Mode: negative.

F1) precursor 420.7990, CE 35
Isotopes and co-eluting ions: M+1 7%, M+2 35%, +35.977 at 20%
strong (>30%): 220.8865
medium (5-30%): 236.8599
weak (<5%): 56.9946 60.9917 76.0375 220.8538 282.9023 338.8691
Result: Reads as inorganic or metal-containing ion. A better scan would help confirm this. Retention time: 17.6 min.

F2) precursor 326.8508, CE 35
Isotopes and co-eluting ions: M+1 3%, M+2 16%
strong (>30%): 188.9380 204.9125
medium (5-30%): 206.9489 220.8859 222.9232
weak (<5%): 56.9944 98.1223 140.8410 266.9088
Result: Reads as inorganic or metal-containing ion. Retention time: 17.7 min.

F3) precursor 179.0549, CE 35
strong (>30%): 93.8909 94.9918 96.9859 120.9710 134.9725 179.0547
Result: The ion is C6H11O6-. A better scan would help confirm this. Some main peaks are unassigned, so the spectrum may be mixed. The spectrum may be mixed. Retention time: 17.7 min.

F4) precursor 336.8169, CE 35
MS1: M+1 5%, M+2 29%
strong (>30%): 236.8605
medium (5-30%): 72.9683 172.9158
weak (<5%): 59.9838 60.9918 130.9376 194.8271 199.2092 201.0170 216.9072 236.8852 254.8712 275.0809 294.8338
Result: Reads as inorganic or metal-containing ion. Retention time: 17.7 min.

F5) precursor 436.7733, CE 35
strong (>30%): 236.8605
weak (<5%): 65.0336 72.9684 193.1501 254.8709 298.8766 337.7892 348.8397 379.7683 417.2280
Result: Reads as inorganic or metal-containing ion. A better scan would help confirm this. Retention time: 17.8 min.

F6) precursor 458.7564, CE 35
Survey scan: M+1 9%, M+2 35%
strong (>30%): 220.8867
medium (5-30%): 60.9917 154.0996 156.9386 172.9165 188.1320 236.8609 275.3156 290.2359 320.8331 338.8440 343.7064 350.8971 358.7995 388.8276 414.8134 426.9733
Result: Reads as inorganic or metal-containing ion. Retention time: 17.9 min.

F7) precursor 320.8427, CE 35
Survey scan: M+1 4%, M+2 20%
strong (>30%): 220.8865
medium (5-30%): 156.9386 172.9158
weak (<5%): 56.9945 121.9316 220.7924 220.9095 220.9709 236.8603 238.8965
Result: Reads as inorganic or metal-containing ion. Retention time: 17.9 min.

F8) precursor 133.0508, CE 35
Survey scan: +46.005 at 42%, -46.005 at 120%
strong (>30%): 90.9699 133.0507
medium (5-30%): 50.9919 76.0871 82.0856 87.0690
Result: Ion formula probably C5H9O4-. Retention time: 17.9 min.

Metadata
Organism: Mus musculus
MS platform: Thermo Q Exactive Orbitrap
Preparation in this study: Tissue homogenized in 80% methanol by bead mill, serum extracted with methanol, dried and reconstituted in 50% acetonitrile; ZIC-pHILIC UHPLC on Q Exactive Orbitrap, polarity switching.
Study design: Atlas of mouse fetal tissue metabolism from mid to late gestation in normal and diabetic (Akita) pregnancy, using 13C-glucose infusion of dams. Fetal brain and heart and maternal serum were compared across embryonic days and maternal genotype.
Sample metadata: genotype: wild type dam; time: embryonic day 10; material: fetal brain; health: normal pregnancy (euglycemic); treatment: 13C-glucose infusion of dam for 3 hours
Dataset: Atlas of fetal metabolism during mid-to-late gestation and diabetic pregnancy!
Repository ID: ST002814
